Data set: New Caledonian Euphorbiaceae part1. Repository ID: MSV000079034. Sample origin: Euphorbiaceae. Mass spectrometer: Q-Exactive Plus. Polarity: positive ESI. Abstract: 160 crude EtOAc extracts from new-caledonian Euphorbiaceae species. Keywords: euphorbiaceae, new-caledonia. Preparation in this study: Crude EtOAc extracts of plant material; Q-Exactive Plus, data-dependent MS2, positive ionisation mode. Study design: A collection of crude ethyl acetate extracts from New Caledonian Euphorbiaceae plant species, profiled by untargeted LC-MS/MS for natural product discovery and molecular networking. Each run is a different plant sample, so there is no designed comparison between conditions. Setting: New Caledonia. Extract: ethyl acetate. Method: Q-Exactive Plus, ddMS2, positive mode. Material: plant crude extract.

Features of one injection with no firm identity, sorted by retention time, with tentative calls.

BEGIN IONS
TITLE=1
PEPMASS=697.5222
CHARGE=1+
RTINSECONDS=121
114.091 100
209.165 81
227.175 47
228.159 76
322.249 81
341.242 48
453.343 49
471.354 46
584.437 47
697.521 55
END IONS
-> Fragments with one fitting formula: 114.091 C6H12NO+. No formula scored well. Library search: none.

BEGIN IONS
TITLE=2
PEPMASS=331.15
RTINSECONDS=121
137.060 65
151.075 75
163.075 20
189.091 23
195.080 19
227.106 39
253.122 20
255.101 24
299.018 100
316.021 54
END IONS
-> No formula scored well. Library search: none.

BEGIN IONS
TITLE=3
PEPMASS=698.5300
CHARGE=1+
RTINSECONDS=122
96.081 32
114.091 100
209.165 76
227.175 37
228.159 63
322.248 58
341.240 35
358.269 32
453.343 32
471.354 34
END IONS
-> Fragments with one fitting formula: 114.091 C6H12NO+, 96.081 C6H10N+. No formula scored well. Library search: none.

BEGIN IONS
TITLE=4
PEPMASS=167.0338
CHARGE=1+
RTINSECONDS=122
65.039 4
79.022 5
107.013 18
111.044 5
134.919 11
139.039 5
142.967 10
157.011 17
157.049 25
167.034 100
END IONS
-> Fragments with one fitting formula: 139.039 C7H7O3+, 111.044 C6H7O2+, 65.039 C5H5+. No formula scored well. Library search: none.

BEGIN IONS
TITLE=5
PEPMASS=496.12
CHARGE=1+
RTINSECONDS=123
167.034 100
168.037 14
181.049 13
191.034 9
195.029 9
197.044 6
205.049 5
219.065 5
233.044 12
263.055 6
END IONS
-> No formula scored well. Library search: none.

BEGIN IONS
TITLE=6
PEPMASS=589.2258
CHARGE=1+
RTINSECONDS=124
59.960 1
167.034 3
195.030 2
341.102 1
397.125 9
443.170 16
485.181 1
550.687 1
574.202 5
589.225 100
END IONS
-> No formula scored well. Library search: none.

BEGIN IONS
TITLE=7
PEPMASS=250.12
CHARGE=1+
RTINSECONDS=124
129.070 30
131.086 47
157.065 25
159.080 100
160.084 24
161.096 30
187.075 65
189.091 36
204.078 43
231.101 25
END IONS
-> Fragments with one fitting formula: 131.086 C10H11+, 129.070 C10H9+. No formula scored well. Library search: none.

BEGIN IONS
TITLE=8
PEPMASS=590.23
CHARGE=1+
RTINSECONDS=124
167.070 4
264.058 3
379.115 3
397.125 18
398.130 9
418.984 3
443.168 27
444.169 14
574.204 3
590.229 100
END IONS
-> C28H38NaO12+; most likely C28H38O12 as [M+Na]+. No structure assigned. What was isolated is the M+1 isotope of that ion.

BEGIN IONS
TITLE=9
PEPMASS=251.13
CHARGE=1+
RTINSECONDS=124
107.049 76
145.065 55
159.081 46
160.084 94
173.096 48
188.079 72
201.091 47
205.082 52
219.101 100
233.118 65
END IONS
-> Fragments with one fitting formula: 107.049 C7H7O+. No formula scored well. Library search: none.

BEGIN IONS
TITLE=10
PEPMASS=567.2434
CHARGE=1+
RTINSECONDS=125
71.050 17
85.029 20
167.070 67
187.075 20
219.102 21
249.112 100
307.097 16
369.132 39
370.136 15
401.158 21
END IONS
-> Fragments with one fitting formula: 85.029 C4H5O2+, 71.050 C4H7O+. No formula scored well. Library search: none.

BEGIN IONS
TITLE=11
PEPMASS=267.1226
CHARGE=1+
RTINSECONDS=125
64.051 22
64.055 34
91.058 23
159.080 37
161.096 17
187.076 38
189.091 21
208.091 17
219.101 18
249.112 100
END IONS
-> Fragments with one fitting formula: 159.080 C11H11O+. No formula scored well. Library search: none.

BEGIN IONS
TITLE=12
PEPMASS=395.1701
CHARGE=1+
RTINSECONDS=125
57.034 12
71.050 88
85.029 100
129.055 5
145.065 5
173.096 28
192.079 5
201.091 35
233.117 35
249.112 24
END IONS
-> Fragments with one fitting formula: 173.096 C12H13O+, 85.029 C4H5O2+, 71.050 C4H7O+. No formula scored well. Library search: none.

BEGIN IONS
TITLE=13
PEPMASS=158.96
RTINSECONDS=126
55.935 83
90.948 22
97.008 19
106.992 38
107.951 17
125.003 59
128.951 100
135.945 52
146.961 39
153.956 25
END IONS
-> Reads as inorganic or metal-containing ion.

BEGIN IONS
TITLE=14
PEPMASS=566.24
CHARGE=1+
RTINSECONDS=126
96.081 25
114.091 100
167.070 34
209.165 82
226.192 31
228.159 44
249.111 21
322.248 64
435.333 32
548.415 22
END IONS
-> Fragments with one fitting formula: 114.091 C6H12NO+, 96.081 C6H10N+. No formula scored well. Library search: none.

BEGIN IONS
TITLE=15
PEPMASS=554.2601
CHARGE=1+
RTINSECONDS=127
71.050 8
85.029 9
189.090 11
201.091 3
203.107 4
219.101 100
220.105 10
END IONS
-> Fragments with one fitting formula: 85.029 C4H5O2+, 71.050 C4H7O+. No formula scored well. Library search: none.

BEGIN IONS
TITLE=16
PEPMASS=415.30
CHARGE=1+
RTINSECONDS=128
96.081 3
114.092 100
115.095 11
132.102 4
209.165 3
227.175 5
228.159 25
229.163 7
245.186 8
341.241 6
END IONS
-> C21H40N3O5+; most likely C21H39N3O5 as [M+H]+. No structure assigned. What was isolated is the M+1 isotope of that ion.

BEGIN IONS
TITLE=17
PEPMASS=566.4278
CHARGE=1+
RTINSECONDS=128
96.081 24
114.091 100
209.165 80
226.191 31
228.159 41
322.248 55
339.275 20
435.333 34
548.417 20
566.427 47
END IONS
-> Fragments with one fitting formula: 114.091 C6H12NO+, 96.081 C6H10N+. No formula scored well. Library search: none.

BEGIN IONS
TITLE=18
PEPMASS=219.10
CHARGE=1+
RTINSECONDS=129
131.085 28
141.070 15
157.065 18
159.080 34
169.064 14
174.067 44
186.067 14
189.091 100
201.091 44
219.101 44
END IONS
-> Fragments with one fitting formula: 159.080 C11H11O+, 157.065 C11H9O+, 141.070 C11H9+, 131.085 C10H11+. No formula scored well. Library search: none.

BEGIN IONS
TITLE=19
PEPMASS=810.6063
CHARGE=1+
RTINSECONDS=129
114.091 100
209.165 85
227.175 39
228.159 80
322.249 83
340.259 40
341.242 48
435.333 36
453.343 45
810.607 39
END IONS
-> Fragments with one fitting formula: 114.091 C6H12NO+. No formula scored well. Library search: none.

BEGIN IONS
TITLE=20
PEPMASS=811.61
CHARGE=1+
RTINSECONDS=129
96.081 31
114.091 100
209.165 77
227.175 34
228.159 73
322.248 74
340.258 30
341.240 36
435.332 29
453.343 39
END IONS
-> Tentative composition C42H80N7O8+. What was isolated is the M+1 isotope of that ion.

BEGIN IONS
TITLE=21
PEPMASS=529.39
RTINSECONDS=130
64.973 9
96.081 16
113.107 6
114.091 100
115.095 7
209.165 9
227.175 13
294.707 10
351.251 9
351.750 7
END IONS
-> Fragments with one fitting formula: 114.091 C6H12NO+, 113.107 C6H13N2+, 96.081 C6H10N+. No formula scored well. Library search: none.

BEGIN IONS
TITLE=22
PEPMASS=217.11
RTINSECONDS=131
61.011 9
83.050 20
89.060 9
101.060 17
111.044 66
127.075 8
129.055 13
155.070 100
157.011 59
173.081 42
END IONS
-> Fragments with one fitting formula: 83.050 C5H7O+. No formula scored well. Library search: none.

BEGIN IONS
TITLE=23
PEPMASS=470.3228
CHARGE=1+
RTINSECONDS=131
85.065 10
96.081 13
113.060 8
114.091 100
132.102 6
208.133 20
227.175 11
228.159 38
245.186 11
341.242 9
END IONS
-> Fragments with one fitting formula: 132.102 C6H14NO2+, 114.091 C6H12NO+, 113.060 C6H9O2+, 96.081 C6H10N+, 85.065 C5H9O+. No formula scored well. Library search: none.

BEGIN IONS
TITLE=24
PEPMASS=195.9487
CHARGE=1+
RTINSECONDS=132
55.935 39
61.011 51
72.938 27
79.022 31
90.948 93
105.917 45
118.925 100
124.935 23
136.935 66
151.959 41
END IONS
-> Reads as inorganic or metal-containing ion.

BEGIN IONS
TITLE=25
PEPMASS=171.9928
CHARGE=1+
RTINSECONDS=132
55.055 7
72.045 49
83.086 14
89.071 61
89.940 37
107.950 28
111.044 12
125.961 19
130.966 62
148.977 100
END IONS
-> Reads as inorganic or metal-containing ion.

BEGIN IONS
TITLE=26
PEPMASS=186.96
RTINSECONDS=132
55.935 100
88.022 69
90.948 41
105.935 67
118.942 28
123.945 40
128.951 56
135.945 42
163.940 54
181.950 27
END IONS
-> Reads as inorganic or metal-containing ion.

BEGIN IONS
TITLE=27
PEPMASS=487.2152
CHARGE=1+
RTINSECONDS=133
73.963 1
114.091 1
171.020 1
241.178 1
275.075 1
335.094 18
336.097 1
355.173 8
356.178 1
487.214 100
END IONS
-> Fragments with one fitting formula: 114.091 C6H12NO+. No formula scored well. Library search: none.

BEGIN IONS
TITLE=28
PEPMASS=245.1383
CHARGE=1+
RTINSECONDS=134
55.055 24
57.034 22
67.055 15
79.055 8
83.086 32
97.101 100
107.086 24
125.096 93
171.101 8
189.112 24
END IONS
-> Fragments with one fitting formula: 171.101 C9H15O3+, 125.096 C8H13O+, 107.086 C8H11+, 97.101 C7H13+, 83.086 C6H11+, 79.055 C6H7+, 67.055 C5H7+. No formula scored well. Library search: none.

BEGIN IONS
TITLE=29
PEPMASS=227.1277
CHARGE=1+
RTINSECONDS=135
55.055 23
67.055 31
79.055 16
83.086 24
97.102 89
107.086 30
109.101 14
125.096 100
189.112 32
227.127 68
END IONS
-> Fragments with one fitting formula: 125.096 C8H13O+, 109.101 C8H13+, 107.086 C8H11+, 97.102 C7H13+, 83.086 C6H11+, 79.055 C6H7+. No formula scored well. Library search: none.

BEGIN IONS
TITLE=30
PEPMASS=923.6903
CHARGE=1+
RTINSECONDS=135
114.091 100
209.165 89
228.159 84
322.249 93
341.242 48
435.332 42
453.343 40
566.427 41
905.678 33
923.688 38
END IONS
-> Fragments with one fitting formula: 114.091 C6H12NO+. No formula scored well. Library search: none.

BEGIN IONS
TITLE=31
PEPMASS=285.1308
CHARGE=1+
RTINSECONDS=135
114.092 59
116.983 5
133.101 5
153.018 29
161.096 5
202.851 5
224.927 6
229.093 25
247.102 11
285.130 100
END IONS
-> Fragments with one fitting formula: 133.101 C10H13+, 114.092 C6H12NO+. No formula scored well. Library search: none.

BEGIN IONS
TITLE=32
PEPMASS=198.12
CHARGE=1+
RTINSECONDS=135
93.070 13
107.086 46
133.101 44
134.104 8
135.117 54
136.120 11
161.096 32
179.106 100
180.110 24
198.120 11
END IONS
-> [M+H]+ of C11H16O3, probably Loliolide, CC1(C)CC(O)CC2(C)OC(=O)C=C12. Likely class: Benzofurans. What was isolated is the M+1 isotope of that ion.

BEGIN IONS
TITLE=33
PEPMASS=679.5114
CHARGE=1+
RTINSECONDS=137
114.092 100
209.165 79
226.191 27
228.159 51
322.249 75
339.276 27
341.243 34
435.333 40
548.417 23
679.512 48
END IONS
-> Fragments with one fitting formula: 114.092 C6H12NO+. No formula scored well. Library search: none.

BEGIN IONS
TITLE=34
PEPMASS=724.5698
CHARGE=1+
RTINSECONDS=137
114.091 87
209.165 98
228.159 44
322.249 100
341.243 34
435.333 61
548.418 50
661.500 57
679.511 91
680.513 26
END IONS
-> Fragments with one fitting formula: 114.091 C6H12NO+. No formula scored well. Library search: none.
